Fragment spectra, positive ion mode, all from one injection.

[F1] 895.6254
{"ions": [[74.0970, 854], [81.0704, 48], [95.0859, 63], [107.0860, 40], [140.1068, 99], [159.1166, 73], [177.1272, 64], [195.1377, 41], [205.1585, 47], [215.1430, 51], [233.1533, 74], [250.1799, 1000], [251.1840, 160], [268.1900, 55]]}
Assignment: By mass alone: 140.1068 C8H14NO+, 95.0859 C7H11+. Eluted at 665 s.

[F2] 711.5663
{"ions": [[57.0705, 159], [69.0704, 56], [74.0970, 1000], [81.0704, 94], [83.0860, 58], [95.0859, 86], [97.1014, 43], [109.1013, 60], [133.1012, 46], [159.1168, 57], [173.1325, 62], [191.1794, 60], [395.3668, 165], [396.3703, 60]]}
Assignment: By mass alone: 109.1013 C8H13+, 95.0859 C7H11+. Eluted at 663 s.

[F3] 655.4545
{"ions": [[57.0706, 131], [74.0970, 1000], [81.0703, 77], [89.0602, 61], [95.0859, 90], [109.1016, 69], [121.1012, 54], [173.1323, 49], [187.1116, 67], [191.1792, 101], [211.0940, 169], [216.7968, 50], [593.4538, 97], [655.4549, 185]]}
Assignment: By mass alone: 109.1016 C8H13+, 95.0859 C7H11+, 89.0602 C4H9O2+, 81.0703 C6H9+. Eluted at 659 s.

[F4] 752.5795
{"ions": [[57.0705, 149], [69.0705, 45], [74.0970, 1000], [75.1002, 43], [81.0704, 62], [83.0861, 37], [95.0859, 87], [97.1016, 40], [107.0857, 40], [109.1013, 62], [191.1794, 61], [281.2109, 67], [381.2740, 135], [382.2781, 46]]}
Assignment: By mass alone: 109.1013 C8H13+, 95.0859 C7H11+. Eluted at 669 s.

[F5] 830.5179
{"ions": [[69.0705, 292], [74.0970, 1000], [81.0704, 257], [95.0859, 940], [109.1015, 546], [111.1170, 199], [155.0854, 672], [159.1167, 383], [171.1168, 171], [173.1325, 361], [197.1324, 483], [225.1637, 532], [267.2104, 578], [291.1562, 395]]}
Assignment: By mass alone: 171.1168 C13H15+, 155.0854 C12H11+, 111.1170 C8H15+, 109.1015 C8H13+, 95.0859 C7H11+, 81.0704 C6H9+. Eluted at 662 s.

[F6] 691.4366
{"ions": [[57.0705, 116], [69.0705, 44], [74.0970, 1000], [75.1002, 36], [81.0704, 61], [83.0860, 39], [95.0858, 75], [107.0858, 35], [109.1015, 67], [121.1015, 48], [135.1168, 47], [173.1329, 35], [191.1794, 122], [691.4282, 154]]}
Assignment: By mass alone: 109.1015 C8H13+, 95.0858 C7H11+, 81.0704 C6H9+. Eluted at 660 s.

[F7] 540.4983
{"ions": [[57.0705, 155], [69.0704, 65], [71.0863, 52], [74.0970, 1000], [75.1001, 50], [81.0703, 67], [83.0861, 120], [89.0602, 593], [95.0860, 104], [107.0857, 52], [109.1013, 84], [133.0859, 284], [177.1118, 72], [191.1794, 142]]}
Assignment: Best ion formula, uncertain: C33H66NO4+. Eluted at 665 s.
Assigned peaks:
57.0705 C4H9+
69.0704 C5H9+
71.0863 C5H11+
81.0703 C6H9+
83.0861 C6H11+
95.0860 C7H11+
107.0857 C8H11+
109.1013 C8H13+
191.1794 C14H23+

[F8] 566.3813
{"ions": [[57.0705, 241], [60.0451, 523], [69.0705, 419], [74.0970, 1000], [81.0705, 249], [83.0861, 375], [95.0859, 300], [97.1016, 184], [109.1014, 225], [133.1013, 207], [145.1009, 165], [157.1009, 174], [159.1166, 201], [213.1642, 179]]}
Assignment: By mass alone: 157.1009 C12H13+, 109.1014 C8H13+, 97.1016 C7H13+, 95.0859 C7H11+. Eluted at 666 s.

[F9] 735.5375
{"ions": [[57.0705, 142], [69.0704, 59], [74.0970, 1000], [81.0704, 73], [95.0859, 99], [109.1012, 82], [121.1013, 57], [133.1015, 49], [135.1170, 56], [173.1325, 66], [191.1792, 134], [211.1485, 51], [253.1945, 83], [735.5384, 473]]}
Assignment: By mass alone: 109.1012 C8H13+, 95.0859 C7H11+. Eluted at 663 s.

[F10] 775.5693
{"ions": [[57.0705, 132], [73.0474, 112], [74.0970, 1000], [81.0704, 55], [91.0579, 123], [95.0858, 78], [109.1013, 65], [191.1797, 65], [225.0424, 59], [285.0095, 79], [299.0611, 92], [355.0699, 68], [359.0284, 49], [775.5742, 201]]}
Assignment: By mass alone: 109.1013 C8H13+, 95.0858 C7H11+. Eluted at 668 s.

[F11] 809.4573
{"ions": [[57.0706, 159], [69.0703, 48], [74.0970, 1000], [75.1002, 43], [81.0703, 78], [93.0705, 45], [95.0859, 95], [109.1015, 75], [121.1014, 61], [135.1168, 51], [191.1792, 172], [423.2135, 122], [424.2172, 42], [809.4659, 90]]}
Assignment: By mass alone: 109.1015 C8H13+, 95.0859 C7H11+, 81.0703 C6H9+. Eluted at 667 s.

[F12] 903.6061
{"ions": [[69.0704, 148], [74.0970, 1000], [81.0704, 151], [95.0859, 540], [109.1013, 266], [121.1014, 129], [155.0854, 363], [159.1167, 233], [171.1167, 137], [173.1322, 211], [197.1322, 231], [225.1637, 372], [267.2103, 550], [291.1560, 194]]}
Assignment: By mass alone: 171.1167 C13H15+, 155.0854 C12H11+, 109.1013 C8H13+, 95.0859 C7H11+, 81.0704 C6H9+. Eluted at 662 s.

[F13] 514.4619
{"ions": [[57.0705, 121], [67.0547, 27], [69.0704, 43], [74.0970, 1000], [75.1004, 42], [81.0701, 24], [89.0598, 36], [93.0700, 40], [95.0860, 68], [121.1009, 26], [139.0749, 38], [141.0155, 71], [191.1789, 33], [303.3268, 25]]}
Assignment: Best ion formula, uncertain: C34H60NO2+. Another ion of the same compound would help confirm this. Eluted at 660 s.
Assigned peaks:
57.0705 C4H9+
69.0704 C5H9+
74.0970 C4H12N+
95.0860 C7H11+

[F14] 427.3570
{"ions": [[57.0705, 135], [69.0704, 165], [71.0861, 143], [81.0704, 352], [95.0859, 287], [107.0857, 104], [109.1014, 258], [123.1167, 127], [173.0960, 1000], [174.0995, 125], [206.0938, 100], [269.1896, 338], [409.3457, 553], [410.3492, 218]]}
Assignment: Ion C29H47O2+, likely [M+H]+ of C29H46O2; structure open. Likely class: Steroids and steroid derivatives. Eluted at 669 s.
Assigned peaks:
57.0705 C4H9+
69.0704 C5H9+
71.0861 C5H11+
81.0704 C6H9+
95.0859 C7H11+
107.0857 C8H11+
109.1014 C8H13+
173.0960 C12H13O+
269.1896 C19H25O+
409.3457 C29H45O+ loss of H2O

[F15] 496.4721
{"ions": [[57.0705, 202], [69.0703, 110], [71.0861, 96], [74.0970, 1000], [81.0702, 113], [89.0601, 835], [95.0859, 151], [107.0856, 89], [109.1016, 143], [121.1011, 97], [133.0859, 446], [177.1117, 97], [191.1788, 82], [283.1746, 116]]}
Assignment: By mass alone: 109.1016 C8H13+, 107.0856 C8H11+, 95.0859 C7H11+, 89.0601 C4H9O2+, 81.0702 C6H9+, 69.0703 C5H9+. Often a marker: 89.0601 (polyethylene glycol unit); isomers are possible. Eluted at 658 s.

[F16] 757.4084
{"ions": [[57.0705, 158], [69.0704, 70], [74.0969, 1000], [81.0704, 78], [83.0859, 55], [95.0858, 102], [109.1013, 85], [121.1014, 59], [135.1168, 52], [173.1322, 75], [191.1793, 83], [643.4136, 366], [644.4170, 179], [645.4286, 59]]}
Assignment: By mass alone: 109.1013 C8H13+, 95.0858 C7H11+, 83.0859 C6H11+, 81.0704 C6H9+. Eluted at 661 s.

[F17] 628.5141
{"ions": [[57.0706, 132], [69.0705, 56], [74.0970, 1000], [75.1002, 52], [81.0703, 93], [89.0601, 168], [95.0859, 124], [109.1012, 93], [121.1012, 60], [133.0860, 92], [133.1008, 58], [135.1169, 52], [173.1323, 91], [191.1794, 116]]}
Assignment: By mass alone: 109.1012 C8H13+, 95.0859 C7H11+, 89.0601 C4H9O2+, 81.0703 C6H9+. Often a marker: 89.0601 (polyethylene glycol unit); isomers are possible. Eluted at 659 s.

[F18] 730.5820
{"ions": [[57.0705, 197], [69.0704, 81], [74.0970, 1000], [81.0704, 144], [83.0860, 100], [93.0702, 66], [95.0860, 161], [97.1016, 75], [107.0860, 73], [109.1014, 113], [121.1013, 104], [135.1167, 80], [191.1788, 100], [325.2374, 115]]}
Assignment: By mass alone: 109.1014 C8H13+, 107.0860 C8H11+, 97.1016 C7H13+, 95.0860 C7H11+, 93.0702 C7H9+, 83.0860 C6H11+. Eluted at 664 s.

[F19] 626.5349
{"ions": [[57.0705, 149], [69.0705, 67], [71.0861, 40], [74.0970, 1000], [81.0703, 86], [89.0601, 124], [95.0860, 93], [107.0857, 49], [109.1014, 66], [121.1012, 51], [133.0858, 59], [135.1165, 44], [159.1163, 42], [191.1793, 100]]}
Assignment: Best ion formula, uncertain: C37H72NO6+. This spectrum alone may not be enough to confirm it. Eluted at 662 s.
Assigned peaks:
57.0705 C4H9+
69.0705 C5H9+
71.0861 C5H11+
74.0970 C4H12N+
81.0703 C6H9+
95.0860 C7H11+
107.0857 C8H11+
109.1014 C8H13+
191.1793 C14H23+

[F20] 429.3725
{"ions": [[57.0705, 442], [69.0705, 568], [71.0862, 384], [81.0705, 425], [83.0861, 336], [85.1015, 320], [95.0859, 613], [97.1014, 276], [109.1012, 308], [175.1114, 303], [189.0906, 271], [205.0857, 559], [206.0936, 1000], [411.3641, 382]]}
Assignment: Ion C29H49O2+, likely [M+H]+ of C29H48O2; structure open. Likely class: Steroids and steroid derivatives. Eluted at 668 s.
Assigned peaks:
57.0705 C4H9+
69.0705 C5H9+
71.0862 C5H11+
81.0705 C6H9+
83.0861 C6H11+
85.1015 C6H13+
95.0859 C7H11+
97.1014 C7H13+
109.1012 C8H13+
175.1114 C12H15O+
189.0906 C12H13O2+
Candidates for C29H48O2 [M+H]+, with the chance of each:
46% CCC(CCC(C)C1CCC2C3C(=O)C=C4CC(O)CCC4(C)C3CCC12C)C(C)C
8% Stigmastane-3,6-dione, CCC(CCC(C)C1CCC2C3CC(=O)C4CC(=O)CCC4(C)C3CCC12C)C(C)C
4% CCC(CCC(C)C1CCC2C3C(C=O)=C4CC(O)CCC4(C)C3CCC12C)C(C)C
3% CCC(CCC(C)C1CCC2C3C(=O)C(=O)C4CCCCC4(C)C3CCC12C)C(C)C
39% something else

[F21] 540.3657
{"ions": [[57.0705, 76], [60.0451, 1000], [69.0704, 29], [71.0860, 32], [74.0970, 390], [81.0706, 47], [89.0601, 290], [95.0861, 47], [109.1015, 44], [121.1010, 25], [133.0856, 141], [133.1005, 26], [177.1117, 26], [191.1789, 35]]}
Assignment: By mass alone: 89.0601 C4H9O2+. Often a marker: 89.0601 (polyethylene glycol unit); isomers are possible. Eluted at 659 s.

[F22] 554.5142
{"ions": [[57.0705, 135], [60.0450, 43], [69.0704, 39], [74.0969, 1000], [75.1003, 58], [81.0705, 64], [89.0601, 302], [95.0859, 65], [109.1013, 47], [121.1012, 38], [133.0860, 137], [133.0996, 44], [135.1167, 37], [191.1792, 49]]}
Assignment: Best ion formula, uncertain: C34H68NO4+. This spectrum alone may not be enough to confirm it. Eluted at 660 s.
Assigned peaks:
57.0705 C4H9+
60.0450 C2H6NO+
74.0969 C4H12N+
81.0705 C6H9+
95.0859 C7H11+
109.1013 C8H13+
191.1792 C14H23+

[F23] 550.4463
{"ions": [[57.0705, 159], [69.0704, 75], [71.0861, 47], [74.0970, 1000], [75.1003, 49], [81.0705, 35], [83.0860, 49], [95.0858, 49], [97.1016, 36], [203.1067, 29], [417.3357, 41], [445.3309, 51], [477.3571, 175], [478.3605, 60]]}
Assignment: Best ion formula, uncertain: C33H60NO5+. Eluted at 665 s.
Assigned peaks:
57.0705 C4H9+
69.0704 C5H9+
71.0861 C5H11+
74.0970 C4H12N+
83.0860 C6H11+
95.0858 C7H11+
417.3357 C27H45O3+
477.3571 C29H49O5+ loss of C4H11N

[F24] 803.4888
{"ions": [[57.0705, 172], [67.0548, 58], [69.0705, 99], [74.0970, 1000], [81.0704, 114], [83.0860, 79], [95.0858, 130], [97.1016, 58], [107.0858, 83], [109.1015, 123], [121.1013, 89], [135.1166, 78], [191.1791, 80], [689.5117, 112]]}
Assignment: By mass alone: 109.1015 C8H13+, 107.0858 C8H11+, 97.1016 C7H13+, 95.0858 C7H11+, 83.0860 C6H11+. Eluted at 666 s.

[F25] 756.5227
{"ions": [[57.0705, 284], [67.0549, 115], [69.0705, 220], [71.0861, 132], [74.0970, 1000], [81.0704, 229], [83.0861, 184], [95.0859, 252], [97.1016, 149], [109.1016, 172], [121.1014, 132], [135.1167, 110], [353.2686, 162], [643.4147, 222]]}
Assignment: By mass alone: 109.1016 C8H13+, 97.1016 C7H13+, 95.0859 C7H11+. Eluted at 659 s.

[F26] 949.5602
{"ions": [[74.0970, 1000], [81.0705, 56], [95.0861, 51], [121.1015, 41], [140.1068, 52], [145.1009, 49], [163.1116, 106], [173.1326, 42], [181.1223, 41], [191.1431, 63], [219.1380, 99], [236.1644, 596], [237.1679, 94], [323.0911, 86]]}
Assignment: By mass alone: 163.1116 C11H15O+, 140.1068 C8H14NO+. Eluted at 664 s.

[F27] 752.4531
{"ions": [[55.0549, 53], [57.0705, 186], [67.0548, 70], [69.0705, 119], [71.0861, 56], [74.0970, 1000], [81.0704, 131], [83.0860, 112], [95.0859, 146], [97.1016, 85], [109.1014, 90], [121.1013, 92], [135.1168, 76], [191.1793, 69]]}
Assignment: By mass alone: 109.1014 C8H13+, 97.1016 C7H13+, 95.0859 C7H11+, 83.0860 C6H11+. Eluted at 661 s.

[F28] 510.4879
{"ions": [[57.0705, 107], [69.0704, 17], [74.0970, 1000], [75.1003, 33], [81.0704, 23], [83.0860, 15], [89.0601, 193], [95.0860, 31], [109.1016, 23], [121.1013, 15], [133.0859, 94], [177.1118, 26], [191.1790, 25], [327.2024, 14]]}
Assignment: Best ion formula, uncertain: C32H64NO3+. Eluted at 660 s.
Assigned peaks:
57.0705 C4H9+

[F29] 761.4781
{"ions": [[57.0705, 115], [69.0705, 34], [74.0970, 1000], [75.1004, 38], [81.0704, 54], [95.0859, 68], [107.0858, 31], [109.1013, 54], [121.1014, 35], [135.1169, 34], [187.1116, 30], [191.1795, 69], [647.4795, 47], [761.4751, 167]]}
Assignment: By mass alone: 109.1013 C8H13+, 95.0859 C7H11+, 81.0704 C6H9+. Eluted at 660 s.

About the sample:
Source given for the study: environmental samples
Mass spectrometer: Q Exactive HF
Preparation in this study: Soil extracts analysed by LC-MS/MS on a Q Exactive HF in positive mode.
Setting: forest
Material: forest soil
Method: positive mode LC-MS/MS, Q Exactive HF
Study: Tuebingen Forest Soil Meta-Metabolome
